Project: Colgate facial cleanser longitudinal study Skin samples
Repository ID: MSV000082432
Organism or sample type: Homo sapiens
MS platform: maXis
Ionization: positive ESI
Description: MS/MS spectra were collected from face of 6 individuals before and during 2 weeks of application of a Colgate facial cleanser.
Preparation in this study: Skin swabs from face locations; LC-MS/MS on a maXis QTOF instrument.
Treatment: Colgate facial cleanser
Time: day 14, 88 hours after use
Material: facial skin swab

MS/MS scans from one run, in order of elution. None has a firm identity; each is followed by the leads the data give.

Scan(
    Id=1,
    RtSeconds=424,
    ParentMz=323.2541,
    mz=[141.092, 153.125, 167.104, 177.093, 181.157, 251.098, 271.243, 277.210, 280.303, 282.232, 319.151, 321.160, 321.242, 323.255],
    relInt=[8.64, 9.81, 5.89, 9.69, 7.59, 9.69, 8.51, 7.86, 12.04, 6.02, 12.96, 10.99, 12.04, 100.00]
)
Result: The ion is C18H36NaO3+. Another ion of the same compound would help confirm this.

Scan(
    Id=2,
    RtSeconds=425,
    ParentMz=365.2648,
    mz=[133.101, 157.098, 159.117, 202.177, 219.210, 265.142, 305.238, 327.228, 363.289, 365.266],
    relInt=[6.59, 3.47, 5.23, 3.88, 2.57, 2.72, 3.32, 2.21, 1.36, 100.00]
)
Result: Ion formula probably C20H38NaO4+. Estimated probability 0.56.
Ranked candidates for C20H38O4 [M+Na]+: diethyl 2,2,3,3-tetrapropylbutanedioate, CCCC(CCC)(C(=O)OCC)C(CCC)(CCC)C(=O)OCC, p=11% | not listed, p=89%
Fragment ions: 133.101 C10H13+ | 159.117 C12H15+ | 265.142 C13H22NaO4+ | 365.266 precursor

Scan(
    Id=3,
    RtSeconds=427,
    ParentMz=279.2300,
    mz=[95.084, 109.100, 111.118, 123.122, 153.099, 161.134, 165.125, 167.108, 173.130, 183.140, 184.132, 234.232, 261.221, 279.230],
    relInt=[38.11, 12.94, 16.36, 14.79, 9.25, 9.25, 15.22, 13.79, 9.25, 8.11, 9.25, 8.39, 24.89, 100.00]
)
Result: Ion formula probably C18H31O2+.

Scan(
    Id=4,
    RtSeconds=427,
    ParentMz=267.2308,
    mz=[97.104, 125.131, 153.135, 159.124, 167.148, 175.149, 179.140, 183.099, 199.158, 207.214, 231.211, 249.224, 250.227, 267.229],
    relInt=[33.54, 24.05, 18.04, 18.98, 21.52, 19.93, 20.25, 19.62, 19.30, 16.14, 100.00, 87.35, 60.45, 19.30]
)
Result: Likely formula C17H30O2 ([M+H]+, ion C17H31O2+).

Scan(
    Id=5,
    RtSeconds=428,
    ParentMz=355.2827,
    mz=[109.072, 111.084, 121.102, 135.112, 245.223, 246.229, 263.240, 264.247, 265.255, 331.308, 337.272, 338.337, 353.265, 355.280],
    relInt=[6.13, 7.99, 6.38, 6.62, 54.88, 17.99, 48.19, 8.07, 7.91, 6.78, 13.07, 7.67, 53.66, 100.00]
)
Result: Mass differences fit H2O to 337.272. Small ions: 121.102 C9H13+.

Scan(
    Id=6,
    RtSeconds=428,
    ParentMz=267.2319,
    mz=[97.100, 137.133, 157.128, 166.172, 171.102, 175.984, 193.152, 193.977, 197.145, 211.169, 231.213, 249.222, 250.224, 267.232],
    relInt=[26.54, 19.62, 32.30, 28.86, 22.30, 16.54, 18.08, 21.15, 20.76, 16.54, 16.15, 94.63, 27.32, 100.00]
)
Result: Likely formula C17H30O2 ([M+H]+, ion C17H31O2+).

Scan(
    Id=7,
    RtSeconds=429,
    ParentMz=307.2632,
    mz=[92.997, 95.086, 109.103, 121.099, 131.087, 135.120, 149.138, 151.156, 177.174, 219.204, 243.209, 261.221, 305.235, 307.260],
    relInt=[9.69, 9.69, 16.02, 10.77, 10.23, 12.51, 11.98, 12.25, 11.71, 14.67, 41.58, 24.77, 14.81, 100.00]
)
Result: Likely formula C20H34O2 ([M+H]+, ion C20H35O2+).

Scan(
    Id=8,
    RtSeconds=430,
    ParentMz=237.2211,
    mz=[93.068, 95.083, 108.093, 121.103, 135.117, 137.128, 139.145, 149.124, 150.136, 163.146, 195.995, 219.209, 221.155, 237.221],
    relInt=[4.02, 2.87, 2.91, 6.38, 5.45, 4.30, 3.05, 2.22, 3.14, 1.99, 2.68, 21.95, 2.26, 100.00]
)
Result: The ion is C16H29O+.
